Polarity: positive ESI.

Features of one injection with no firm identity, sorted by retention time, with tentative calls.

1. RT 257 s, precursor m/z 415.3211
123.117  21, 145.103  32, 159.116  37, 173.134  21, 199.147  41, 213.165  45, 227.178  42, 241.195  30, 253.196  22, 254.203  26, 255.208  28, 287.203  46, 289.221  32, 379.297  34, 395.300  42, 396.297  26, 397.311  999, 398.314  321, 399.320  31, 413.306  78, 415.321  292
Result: [M+H-2H2O]+ of C27H46O5; probably trihydroxycholestanoic acid, CC(CCCC(C)C1CCC2C3C(O)CC4CC(O)CCC4(C)C3CC(O)C12C)C(=O)O or a near isomer.
Ranked candidates for C27H46O5 [M+H-2H2O]+: trihydroxycholestanoic acid, CC(CCCC(C)C1CCC2C3C(O)CC4CC(O)CCC4(C)C3CC(O)C12C)C(=O)O (22%); CC(CCCC(C)C1CC(O)C2C3C(O)CC4CC(O)CCC4(C)C3CCC12C)C(=O)O (4%); CCC1C(O)C2C(CC(O)C3(C)C(C(C)CC(C)C(=O)O)CCC23)C2(C)CCC(O)CC12 (3%); not listed (71%)
Assigned peaks: 415.321 C27H43O3+ precursor; 397.311 C27H41O2+ (H2O lost); 227.178 C17H23+; 213.165 C16H21+; 199.147 C15H19+

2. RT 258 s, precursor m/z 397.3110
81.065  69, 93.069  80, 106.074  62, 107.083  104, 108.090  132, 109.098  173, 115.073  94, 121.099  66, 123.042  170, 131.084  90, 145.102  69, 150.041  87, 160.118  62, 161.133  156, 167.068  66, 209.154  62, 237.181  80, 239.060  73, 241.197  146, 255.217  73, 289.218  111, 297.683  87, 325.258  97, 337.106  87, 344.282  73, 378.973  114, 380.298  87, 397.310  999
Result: Tentative composition C27H41O2+.

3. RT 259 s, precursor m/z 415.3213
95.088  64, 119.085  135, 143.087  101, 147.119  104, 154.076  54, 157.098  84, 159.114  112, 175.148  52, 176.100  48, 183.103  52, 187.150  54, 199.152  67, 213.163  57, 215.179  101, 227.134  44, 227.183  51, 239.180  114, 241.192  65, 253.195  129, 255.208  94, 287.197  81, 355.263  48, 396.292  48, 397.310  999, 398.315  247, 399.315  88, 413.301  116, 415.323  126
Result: C27H43O3+; most likely C27H42O3 as [M+H]+. No structure assigned. A better scan would help confirm this.
Assigned peaks: 415.323 C27H43O3+ precursor; 397.310 C27H41O2+ (H2O lost); 355.263 C24H35O2+ (C3H8O lost); 253.195 C19H25+; 239.180 C18H23+; 215.179 C16H23+; 213.163 C16H21+; 175.148 C13H19+; 119.085 C9H11+

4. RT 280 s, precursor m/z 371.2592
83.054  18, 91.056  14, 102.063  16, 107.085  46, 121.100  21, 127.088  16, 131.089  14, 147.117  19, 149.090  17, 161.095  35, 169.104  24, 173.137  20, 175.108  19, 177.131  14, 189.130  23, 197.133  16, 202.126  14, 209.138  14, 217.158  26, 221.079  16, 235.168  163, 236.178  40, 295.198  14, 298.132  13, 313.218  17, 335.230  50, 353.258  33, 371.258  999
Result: Tentative composition C24H35O3+.
Assigned peaks: 371.258 C24H35O3+ precursor; 313.218 C21H29O2+ (C3H6O lost); 236.178 C15H24O2+•; 235.168 C15H23O2+; 217.158 C15H21O+; 197.133 C15H17+; 161.095 C11H13O+; 147.117 C11H15+; 107.085 C8H11+

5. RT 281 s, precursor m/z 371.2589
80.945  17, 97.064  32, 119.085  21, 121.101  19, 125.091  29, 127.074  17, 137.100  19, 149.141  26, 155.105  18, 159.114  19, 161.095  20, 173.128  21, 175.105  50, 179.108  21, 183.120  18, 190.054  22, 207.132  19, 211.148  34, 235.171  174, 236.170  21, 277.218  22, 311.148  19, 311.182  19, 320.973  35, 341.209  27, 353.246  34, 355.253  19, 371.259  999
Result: Ion formula C24H35O3+; adduct and structure open.

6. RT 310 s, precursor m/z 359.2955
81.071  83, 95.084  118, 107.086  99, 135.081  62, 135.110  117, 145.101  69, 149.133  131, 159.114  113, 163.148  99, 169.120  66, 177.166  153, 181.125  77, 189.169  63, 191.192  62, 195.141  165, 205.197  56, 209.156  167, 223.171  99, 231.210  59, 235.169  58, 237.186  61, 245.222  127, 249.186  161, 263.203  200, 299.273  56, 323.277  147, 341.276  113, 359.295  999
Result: Ion formula C24H39O2+; adduct and structure open.

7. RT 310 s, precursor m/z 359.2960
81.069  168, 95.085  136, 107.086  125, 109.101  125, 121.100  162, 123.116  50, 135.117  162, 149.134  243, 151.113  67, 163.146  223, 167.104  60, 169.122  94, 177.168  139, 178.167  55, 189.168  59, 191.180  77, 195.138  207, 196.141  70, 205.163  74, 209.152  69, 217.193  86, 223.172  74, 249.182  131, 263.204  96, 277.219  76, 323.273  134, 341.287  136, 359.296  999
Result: Ion formula C24H39O2+; adduct and structure open.

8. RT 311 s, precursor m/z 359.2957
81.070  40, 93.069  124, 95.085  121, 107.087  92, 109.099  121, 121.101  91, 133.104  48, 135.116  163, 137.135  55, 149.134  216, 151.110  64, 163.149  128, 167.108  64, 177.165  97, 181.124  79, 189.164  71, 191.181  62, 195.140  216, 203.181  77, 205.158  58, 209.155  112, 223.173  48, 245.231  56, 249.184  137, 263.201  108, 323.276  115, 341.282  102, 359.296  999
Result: Ion formula C24H39O2+; adduct and structure open. A better scan would help confirm this.

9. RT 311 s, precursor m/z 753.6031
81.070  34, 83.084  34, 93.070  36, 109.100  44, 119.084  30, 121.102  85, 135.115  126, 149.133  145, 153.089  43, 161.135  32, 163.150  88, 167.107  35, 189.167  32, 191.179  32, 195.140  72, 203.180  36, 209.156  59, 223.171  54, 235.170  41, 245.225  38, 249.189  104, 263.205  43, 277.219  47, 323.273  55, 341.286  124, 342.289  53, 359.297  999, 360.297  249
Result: Ion formula C48H81O6+; adduct and structure open. A better scan would help confirm this.

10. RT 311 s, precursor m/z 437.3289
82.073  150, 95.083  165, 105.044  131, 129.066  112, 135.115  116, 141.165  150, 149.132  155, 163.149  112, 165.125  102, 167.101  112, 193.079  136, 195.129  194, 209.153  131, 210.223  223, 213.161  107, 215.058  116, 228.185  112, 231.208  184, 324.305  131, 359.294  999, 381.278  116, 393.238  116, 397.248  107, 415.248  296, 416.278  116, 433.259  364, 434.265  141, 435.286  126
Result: Tentative composition C26H45O5+. A better scan would help confirm this. Much of the strong signal is not assigned to this ion.

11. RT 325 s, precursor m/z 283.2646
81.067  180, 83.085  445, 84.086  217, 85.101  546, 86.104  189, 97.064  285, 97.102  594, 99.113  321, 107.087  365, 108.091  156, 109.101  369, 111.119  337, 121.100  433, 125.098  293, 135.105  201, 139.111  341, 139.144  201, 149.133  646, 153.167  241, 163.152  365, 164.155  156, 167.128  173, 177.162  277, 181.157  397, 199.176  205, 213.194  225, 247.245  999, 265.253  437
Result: Tentative composition C18H35O2+.

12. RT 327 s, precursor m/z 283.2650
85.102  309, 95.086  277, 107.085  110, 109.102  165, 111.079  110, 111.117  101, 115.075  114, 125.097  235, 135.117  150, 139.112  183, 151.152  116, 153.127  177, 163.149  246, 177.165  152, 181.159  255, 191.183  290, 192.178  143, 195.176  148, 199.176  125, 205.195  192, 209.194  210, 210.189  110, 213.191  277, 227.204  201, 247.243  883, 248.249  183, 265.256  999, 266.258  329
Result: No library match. Formula: undetermined. Precursor loses 2 H2O to 247.243. Fragments with one fitting formula: 139.112 C9H15O+, 125.097 C8H13O+, 111.117 C8H15+, 109.102 C8H13+, 95.086 C7H11+, 85.102 C6H13+.

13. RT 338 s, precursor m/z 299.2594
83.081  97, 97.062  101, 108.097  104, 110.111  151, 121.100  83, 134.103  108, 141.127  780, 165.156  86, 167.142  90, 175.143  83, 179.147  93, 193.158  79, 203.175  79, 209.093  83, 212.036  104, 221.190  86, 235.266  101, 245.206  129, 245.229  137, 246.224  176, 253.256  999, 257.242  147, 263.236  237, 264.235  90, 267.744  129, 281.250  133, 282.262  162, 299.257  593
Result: Tentative composition C18H35O3+.

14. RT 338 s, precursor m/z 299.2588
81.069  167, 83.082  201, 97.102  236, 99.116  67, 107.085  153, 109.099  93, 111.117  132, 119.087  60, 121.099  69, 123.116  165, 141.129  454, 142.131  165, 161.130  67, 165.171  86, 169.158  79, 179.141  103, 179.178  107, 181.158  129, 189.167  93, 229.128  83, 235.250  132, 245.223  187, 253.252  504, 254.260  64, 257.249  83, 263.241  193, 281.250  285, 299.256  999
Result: Ion formula C18H35O3+; adduct and structure open.

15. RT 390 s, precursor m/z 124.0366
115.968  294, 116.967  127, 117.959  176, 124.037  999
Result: Tentative composition C4H7NNaO2+. A better scan would help confirm this.

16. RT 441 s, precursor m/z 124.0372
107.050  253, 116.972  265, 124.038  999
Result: Tentative composition C4H7NNaO2+. A better scan would help confirm this.

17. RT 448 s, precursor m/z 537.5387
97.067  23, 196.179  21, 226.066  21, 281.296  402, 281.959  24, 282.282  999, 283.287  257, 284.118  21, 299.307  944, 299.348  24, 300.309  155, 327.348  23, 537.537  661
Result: Ion formula C34H69N2O2+; adduct and structure open. A better scan would help confirm this.

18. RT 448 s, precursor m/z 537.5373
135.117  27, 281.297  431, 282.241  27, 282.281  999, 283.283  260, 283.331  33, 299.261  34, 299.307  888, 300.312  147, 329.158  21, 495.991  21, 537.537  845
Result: Ion formula C34H69N2O2+; adduct and structure open. A better scan would help confirm this.

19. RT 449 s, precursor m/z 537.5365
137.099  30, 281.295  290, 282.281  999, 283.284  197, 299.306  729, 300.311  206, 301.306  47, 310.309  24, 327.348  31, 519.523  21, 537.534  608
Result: Ion formula C34H69N2O2+; adduct and structure open. A better scan would help confirm this.
